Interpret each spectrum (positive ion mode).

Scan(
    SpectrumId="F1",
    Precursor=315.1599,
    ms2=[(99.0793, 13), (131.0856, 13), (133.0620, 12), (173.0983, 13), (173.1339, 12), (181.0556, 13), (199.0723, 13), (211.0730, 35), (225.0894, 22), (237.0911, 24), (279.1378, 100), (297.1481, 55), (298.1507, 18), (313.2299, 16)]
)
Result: C19H23O4+; most likely C19H22O4 as [M+H]+. No structure assigned. It comes off at 216 s.

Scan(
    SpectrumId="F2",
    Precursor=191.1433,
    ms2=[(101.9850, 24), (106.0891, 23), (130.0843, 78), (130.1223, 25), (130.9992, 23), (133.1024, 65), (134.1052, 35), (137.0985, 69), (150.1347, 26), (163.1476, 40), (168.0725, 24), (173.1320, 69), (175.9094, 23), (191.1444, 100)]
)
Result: Ion formula probably C13H19O+. Much of the strong signal is not assigned to this ion. It comes off at 226 s.

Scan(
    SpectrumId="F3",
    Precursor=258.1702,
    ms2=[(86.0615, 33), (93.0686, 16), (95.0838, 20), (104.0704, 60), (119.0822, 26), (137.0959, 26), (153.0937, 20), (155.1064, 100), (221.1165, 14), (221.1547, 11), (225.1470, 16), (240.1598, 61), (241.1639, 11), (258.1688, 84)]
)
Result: C13H24NO4+; most likely C13H23NO4 as [M+H]+. No structure assigned. (p = 0.81). It comes off at 225 s.
Peak formulas, by exact mass: 104.0704 = C4H10NO2+; 137.0959 = C9H13O+; 155.1064 = C9H15O2+; 240.1598 = C13H22NO3+ loss of H2O; 258.1688 = precursor

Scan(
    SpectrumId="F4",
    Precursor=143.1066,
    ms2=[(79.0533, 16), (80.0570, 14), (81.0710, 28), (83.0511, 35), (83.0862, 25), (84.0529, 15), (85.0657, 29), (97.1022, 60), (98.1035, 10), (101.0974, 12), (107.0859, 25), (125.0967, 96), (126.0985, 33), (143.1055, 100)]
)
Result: C8H15O2+; most likely C8H14O2 as [M+H]+. No structure assigned. A better scan would help confirm this. (p = 0.74). It comes off at 215 s.
Peak formulas, by exact mass: 79.0533 = C6H7+ loss of C2H8O2; 83.0862 = C6H11+ loss of C2H4O2; 85.0657 = C5H9O+ loss of C3H6O; 97.1022 = C7H13+ loss of CH2O2; 107.0859 = C8H11+ loss of 2 H2O; 125.0967 = C8H13O+ loss of H2O; 143.1055 = precursor

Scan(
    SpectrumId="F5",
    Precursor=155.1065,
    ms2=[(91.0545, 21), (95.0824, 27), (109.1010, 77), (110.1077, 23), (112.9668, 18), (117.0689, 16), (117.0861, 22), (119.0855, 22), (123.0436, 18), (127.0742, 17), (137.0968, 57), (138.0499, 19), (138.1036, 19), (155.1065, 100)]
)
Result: Ion formula C9H15O2+; adduct and structure open. It comes off at 225 s.

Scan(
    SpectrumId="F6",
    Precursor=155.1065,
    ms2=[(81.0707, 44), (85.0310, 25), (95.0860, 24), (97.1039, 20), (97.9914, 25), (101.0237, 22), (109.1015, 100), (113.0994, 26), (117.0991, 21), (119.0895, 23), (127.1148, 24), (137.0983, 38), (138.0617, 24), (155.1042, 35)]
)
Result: Ion formula C9H15O2+; adduct and structure open. It comes off at 220 s.

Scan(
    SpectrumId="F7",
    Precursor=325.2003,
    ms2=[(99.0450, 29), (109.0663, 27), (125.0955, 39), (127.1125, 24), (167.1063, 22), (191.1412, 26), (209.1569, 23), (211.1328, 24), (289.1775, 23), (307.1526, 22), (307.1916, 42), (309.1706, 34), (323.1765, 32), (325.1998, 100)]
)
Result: Ion formula probably C18H29O5+. It comes off at 211 s.

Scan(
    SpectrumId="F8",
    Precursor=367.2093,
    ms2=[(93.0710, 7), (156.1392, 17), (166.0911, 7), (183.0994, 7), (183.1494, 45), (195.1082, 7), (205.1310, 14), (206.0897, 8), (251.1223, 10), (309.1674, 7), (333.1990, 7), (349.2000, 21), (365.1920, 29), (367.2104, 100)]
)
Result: Fragments with one fitting formula: 156.1392 C9H18NO+. No confident formula. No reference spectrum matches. It comes off at 215 s.

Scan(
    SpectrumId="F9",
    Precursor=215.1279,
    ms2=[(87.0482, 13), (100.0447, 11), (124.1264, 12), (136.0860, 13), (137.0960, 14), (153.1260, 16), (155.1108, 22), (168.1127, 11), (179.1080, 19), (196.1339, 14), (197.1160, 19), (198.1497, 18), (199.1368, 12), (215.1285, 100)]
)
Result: Ion formula C11H19O4+; adduct and structure open. A better scan would help confirm this. It comes off at 214 s.

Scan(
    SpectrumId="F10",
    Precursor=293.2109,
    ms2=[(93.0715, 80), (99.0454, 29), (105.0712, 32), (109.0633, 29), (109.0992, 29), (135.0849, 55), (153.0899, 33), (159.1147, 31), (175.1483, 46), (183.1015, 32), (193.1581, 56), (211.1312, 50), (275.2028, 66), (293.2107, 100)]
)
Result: No confident formula. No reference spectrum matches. It comes off at 222 s.

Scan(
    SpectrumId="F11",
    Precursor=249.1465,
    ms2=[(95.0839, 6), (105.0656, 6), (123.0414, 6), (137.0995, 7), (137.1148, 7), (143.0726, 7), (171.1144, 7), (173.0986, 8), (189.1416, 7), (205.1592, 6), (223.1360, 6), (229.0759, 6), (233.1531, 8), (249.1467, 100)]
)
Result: Ion formula probably C13H22NaO3+. A better scan would help confirm this. It comes off at 226 s.

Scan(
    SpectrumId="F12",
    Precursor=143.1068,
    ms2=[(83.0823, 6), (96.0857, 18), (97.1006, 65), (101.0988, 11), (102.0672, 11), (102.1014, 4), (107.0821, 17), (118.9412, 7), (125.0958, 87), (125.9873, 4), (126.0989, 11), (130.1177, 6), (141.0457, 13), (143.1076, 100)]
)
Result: C8H15O2+; most likely C8H14O2 as [M+H]+. No structure assigned. Likely class: Lactones. A better scan would help confirm this. (p = 0.92). It comes off at 216 s.
Peak formulas, by exact mass: 97.1006 = C7H13+ loss of CH2O2; 125.0958 = C8H13O+ loss of H2O; 143.1076 = precursor
Candidates for C8H14O2 [M+H]+, with the chance of each: CCCC1CCCC(=O)O1 34%; gamma-Octanolactone, CCCCC1CCC(=O)O1 11%; not listed 55%

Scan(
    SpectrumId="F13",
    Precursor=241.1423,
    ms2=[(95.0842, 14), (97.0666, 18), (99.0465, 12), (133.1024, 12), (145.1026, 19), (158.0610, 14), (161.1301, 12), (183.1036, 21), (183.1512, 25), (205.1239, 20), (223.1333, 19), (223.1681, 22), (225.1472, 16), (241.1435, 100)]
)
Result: Ion formula probably C13H21O4+. A better scan would help confirm this. Much of the strong signal is not assigned to this ion. It comes off at 222 s.

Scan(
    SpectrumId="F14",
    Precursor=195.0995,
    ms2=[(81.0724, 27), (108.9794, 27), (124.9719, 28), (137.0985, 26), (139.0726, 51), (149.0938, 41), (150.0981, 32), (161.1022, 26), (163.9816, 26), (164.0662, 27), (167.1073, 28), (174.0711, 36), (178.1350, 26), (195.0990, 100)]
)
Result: Ion formula probably C9H16NaO3+. Much of the strong signal is not assigned to this ion. It comes off at 223 s.

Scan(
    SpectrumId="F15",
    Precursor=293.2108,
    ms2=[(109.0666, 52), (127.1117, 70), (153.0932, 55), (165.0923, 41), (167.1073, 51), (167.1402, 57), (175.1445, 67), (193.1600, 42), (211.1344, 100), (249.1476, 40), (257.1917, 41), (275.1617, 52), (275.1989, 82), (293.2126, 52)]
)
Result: Ion formula C18H29O3+; adduct and structure open. A better scan would help confirm this. It comes off at 223 s.

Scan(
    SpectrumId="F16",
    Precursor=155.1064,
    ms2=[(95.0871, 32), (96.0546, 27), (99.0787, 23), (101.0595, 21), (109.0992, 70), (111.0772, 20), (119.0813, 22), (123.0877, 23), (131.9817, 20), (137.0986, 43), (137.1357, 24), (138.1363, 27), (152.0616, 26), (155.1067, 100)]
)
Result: Ion formula C9H15O2+; adduct and structure open. It comes off at 223 s.

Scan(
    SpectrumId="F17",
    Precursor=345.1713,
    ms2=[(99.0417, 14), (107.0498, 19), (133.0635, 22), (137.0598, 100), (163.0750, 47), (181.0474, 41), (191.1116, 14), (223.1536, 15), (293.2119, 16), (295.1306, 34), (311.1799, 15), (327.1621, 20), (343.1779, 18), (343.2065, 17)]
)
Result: Ion formula C20H25O5+; adduct and structure open. It comes off at 216 s.

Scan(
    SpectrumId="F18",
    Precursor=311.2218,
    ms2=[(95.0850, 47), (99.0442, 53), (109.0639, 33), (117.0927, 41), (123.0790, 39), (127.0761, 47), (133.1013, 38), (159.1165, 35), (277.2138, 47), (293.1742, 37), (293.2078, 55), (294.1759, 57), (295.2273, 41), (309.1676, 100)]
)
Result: Ion formula C18H31O4+; adduct and structure open. A better scan would help confirm this. It comes off at 218 s.

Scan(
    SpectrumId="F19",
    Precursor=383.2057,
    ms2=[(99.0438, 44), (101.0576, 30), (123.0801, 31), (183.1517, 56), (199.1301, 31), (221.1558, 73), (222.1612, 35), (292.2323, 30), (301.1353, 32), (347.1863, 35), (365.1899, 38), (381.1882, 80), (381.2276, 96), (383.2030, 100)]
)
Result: Ion formula probably C18H32NaO7+. The call may need more than this one scan. It comes off at 220 s.

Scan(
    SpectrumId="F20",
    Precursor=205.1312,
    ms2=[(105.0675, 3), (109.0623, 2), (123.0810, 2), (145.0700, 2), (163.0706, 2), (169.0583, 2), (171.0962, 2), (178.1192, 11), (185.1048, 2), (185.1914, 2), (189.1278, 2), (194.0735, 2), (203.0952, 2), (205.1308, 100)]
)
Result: Ion formula C10H18N2NaO+; adduct and structure open. A better scan would help confirm this. It comes off at 213 s.

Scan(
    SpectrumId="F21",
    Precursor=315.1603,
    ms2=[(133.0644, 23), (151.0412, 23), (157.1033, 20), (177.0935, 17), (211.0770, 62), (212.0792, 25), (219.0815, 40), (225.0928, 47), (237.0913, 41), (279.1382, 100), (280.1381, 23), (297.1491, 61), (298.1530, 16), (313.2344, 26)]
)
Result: C19H23O4+; most likely C19H22O4 as [M+H]+. No structure assigned. It comes off at 217 s.

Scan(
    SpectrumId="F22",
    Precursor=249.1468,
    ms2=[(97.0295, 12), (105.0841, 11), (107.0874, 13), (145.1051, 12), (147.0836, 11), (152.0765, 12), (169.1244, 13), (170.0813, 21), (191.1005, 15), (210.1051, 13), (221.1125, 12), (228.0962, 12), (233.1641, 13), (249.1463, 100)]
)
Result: Ion formula probably C13H22NaO3+. Much of the strong signal is not assigned to this ion. It comes off at 221 s.

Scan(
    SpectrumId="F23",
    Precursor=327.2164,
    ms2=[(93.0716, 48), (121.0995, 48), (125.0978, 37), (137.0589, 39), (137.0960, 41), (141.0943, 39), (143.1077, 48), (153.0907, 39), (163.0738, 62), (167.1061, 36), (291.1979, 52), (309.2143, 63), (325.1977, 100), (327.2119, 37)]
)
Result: Ion formula probably C18H31O5+. A better scan would help confirm this. It comes off at 216 s.

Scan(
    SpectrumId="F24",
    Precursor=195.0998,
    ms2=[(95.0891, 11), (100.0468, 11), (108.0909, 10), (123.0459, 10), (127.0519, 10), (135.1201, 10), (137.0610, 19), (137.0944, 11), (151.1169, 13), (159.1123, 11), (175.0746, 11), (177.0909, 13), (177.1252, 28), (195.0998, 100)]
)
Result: Ion formula probably C9H16NaO3+. A better scan would help confirm this. It comes off at 222 s.

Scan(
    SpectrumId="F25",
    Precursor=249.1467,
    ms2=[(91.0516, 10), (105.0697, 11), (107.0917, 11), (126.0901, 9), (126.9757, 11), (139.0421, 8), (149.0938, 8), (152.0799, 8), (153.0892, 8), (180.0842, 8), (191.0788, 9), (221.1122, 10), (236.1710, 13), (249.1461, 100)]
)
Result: Ion formula probably C13H22NaO3+. A better scan would help confirm this. It comes off at 223 s.

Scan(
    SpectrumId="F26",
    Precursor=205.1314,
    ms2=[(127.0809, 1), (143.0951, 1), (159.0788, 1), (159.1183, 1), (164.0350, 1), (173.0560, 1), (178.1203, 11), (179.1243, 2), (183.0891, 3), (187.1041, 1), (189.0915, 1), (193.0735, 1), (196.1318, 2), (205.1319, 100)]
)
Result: Ion formula C10H18N2NaO+; adduct and structure open. A better scan would help confirm this. It comes off at 214 s.

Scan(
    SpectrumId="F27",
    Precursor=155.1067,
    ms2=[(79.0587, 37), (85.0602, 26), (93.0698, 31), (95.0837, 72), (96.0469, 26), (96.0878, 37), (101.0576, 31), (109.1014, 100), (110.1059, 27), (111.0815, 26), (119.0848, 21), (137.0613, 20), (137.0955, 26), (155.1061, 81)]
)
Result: Ion formula C9H15O2+; adduct and structure open. It comes off at 222 s.

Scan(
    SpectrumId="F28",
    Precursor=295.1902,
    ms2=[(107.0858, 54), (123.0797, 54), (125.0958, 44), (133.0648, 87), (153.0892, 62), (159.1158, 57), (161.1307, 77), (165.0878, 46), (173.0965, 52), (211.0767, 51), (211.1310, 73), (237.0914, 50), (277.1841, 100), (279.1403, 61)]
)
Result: Ion formula C17H27O4+; adduct and structure open. Much of the strong signal is not assigned to this ion. It comes off at 213 s.

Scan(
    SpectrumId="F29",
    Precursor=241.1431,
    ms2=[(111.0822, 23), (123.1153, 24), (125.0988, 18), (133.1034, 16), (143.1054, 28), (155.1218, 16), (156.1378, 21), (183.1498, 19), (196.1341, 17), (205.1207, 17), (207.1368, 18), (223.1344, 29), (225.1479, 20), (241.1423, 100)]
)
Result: Ion formula probably C13H21O4+. Much of the strong signal is not assigned to this ion. It comes off at 220 s.

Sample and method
Listed for the study as a whole: Homo sapiens, environmental samples
Acquired on: maXis
Preparation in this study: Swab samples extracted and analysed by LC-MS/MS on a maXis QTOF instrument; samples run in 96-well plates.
Material: house wall surface
Dataset: Amazon skin and environmental samples
Tags: Amazon, skin, environment
MassIVE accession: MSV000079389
